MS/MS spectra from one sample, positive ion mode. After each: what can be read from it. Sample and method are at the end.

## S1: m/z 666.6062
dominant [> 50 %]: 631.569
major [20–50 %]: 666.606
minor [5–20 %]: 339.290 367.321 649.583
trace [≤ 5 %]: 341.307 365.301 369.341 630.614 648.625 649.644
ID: Best ion formula, uncertain: C41H80NO5+. A better scan would help confirm this. It comes off at 516 s.

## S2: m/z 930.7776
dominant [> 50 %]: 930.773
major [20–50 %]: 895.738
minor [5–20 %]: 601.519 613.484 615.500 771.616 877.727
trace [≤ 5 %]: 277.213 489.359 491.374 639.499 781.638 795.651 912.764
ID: C57H104NO8+; most likely C57H100O8 as [M+NH4]+. No structure assigned. It comes off at 520 s.
Peak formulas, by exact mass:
- 930.773: precursor
- 895.738: C57H99O7+ (loss of H2O + NH3)
- 877.727: C57H97O6+ (loss of 2 H2O + NH3)
- 771.616: C48H83O7+
- 615.500: C39H67O5+
- 613.484: C39H65O5+
- 601.519: C39H69O4+
- 491.374: C30H51O5+

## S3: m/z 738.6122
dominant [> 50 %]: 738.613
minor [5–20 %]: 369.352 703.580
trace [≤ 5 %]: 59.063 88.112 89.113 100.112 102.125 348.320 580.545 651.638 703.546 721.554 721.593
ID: Small ions: 100.112 C6H14N+, 88.112 C5H14N+. No confident formula. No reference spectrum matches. It comes off at 522 s.

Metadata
Run type: pooled QC
Project: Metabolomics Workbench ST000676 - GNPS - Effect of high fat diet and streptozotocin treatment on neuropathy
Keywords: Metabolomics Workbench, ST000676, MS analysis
